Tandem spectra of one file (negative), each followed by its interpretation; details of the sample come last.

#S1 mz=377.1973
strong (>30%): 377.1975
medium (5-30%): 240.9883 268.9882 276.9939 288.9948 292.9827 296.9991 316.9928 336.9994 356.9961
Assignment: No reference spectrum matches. Formula: undetermined. The spectrum may be mixed. Elutes at 6.3 min. Energy setting: 40.

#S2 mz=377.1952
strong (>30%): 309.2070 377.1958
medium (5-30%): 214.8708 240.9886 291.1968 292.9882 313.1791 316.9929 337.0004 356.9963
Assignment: Best ion formula, uncertain: C21H29O6-. This scan alone may not settle the call. The spectrum may be mixed. Elutes at 6.3 min. Energy setting: 40.

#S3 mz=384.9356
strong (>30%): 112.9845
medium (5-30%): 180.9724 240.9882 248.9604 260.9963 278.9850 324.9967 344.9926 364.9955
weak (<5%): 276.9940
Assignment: Likely salt cluster ion: C6O6F9Na2-. The spectrum may be mixed. Elutes at 6.2 min. Energy setting: 40.

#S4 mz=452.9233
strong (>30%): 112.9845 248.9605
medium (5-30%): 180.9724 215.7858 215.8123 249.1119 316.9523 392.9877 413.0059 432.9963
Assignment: Likely inorganic or metal-containing ion. This scan alone may not settle the call. The spectrum may be mixed. Elutes at 6.3 min. Energy setting: 40.

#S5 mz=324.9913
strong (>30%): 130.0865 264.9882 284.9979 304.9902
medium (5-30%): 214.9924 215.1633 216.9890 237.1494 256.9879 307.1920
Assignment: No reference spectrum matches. Formula: undetermined. The spectrum may be mixed. Elutes at 6.4 min. Energy setting: 40.

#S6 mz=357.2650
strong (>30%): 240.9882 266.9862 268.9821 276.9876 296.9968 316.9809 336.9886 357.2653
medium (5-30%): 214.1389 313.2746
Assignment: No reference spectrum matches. Formula: undetermined. The spectrum may be mixed. Elutes at 6.2 min. Energy setting: 40.

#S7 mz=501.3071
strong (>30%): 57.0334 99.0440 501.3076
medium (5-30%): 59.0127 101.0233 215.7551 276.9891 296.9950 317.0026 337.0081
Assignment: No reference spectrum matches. Formula: undetermined. The spectrum may be mixed. Elutes at 6.2 min. Energy setting: 40.

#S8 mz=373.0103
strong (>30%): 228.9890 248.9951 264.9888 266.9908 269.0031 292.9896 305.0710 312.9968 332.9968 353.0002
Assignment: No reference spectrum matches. Formula: undetermined. Neutral losses: HF to 353.0002. The spectrum may be mixed. Elutes at 6.3 min. Energy setting: 40.

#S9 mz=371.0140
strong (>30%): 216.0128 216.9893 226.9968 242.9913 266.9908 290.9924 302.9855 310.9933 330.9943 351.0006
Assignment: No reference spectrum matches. Formula: undetermined. The spectrum may be mixed. Elutes at 6.2 min. Energy setting: 40.

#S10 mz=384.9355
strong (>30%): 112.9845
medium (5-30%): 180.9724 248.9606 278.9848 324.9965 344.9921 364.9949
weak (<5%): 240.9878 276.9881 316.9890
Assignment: Likely salt cluster ion: C6O6F9Na2-. Elutes at 6.4 min. Energy setting: 40.

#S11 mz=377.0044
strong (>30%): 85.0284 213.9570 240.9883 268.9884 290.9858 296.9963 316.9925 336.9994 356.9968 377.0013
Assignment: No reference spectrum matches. Formula: undetermined. The spectrum may be mixed. Elutes at 6.2 min. Energy setting: 40.

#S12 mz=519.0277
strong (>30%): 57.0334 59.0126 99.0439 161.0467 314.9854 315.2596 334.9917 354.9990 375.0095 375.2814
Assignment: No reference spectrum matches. Formula: undetermined. The spectrum may be mixed. Elutes at 6.3 min. Energy setting: 40.

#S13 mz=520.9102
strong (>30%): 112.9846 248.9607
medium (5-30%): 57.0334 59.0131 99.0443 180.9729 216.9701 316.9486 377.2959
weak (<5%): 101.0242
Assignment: Likely inorganic or metal-containing ion. The spectrum may be mixed. Elutes at 6.3 min. Energy setting: 40.

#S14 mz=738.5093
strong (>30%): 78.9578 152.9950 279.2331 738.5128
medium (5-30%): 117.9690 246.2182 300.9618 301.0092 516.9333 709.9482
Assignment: Best ion formula, uncertain: C41H73NO8P-. This spectrum alone may not be enough to confirm it. Elutes at 6.4 min. Energy setting: 40.

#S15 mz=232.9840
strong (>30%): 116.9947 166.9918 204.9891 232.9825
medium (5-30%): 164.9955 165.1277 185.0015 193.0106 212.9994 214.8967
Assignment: Best ion formula, uncertain: C7F7O-. Elutes at 6.2 min. Energy setting: 40.

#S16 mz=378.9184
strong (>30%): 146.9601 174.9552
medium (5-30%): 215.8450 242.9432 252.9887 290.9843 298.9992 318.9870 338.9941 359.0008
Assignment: Likely inorganic or metal-containing ion. This scan alone may not settle the call. The spectrum may be mixed. Elutes at 6.3 min. Energy setting: 40.

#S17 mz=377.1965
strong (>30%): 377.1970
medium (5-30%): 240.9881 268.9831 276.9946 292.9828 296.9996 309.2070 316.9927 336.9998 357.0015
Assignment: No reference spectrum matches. Formula: undetermined. The spectrum may be mixed. Elutes at 6.3 min. Energy setting: 40.

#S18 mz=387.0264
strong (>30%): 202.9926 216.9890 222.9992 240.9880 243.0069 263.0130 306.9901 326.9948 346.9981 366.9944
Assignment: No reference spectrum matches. Formula: undetermined. The spectrum may be mixed. Elutes at 6.3 min. Energy setting: 40.

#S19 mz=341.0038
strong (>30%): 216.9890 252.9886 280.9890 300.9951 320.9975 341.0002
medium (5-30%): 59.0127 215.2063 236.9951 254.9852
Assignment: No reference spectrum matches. Formula: undetermined. The spectrum may be mixed. Elutes at 6.3 min. Energy setting: 40.

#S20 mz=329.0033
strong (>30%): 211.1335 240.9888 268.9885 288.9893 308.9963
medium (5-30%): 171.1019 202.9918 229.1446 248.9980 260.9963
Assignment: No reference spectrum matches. Formula: undetermined. The spectrum may be mixed. Elutes at 6.3 min. Energy setting: 40.

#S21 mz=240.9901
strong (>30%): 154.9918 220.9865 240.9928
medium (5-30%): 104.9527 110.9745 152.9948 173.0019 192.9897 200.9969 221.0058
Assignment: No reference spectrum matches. Formula: undetermined. Elutes at 6.4 min. Energy setting: 40.

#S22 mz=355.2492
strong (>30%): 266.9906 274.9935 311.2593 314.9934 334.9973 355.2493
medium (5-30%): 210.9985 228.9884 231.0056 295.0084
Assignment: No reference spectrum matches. Formula: undetermined. The spectrum may be mixed. Elutes at 6.3 min. Energy setting: 40.

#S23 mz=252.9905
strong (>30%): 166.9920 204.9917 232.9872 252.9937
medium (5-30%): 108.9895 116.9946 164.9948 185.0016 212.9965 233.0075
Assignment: Likely copper adduct ion: CuC9H11O3Na-. Elutes at 6.3 min. Energy setting: 40.

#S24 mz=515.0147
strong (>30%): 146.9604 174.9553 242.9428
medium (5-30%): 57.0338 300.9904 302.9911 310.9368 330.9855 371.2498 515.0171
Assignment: Likely inorganic or metal-containing ion. This scan alone may not settle the call. The spectrum may be mixed. Elutes at 6.3 min. Energy setting: 40.

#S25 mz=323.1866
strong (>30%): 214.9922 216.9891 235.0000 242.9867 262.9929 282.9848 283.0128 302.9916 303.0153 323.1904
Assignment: Best ion formula, uncertain: C18H27O5-. Another ion of the same compound would help confirm this. Much of the strong signal is not assigned to this ion. The spectrum may be mixed. Elutes at 6.3 min. Energy setting: 40.

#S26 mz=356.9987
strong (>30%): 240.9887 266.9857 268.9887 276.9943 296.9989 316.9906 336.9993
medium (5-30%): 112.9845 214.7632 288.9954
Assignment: Likely metal adduct ion. The spectrum may be mixed. Elutes at 6.2 min. Energy setting: 40.

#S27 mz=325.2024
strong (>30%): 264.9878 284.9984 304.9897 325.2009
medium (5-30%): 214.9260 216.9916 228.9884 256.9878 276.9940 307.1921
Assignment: Best ion formula, uncertain: C18H29O5-. Much of the strong signal is not assigned to this ion. The spectrum may be mixed. Elutes at 6.4 min. Energy setting: 40.

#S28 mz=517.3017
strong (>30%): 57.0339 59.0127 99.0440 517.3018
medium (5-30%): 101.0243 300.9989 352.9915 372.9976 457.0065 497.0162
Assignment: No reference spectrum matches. Formula candidates: C26H45O10- (31% of fragment height). The spectrum may be mixed. Elutes at 6.4 min. Energy setting: 40.

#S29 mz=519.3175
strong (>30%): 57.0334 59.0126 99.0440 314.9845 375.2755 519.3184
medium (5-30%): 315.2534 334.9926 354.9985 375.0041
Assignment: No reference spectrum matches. Formula: undetermined. The spectrum may be mixed. Elutes at 6.3 min. Energy setting: 40.

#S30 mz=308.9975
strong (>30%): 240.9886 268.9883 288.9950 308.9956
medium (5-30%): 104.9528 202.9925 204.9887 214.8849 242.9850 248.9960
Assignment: Best ion formula, uncertain: C12H3F6O3-. This scan alone may not settle the call. The spectrum may be mixed. Elutes at 6.3 min. Energy setting: 40.

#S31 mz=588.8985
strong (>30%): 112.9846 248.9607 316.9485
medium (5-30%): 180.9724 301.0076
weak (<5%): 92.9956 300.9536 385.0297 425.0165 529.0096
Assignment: Likely inorganic or metal-containing ion. Elutes at 6.4 min. Energy setting: 40.

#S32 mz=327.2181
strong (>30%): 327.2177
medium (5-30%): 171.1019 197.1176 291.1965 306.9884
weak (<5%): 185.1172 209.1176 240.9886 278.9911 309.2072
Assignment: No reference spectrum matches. Formula: undetermined. Elutes at 6.4 min. Energy setting: 40.

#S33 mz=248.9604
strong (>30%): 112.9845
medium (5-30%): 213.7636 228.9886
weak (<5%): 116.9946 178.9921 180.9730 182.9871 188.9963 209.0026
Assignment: Likely salt cluster ion: C4O4F6Na-. Elutes at 6.3 min. Energy setting: 40.

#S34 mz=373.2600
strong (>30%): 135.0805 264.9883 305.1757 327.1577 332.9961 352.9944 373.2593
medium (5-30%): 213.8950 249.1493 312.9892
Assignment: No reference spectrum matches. Formula: undetermined. The spectrum may be mixed. Elutes at 6.4 min. Energy setting: 40.

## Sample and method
Species: Triticum aestivum
Acquired on: Thermo Q Exactive HF-X Orbitrap
Strain: Zhengmai 7698
Method: negative polarity, C18
Material: grain
Extract: 80% methanol
Run details: chromatography: Reversed phase; Thermo Hypersil GOLD C18 (100 x 2.1mm, 1.9um); sample source: wheat grains
Study: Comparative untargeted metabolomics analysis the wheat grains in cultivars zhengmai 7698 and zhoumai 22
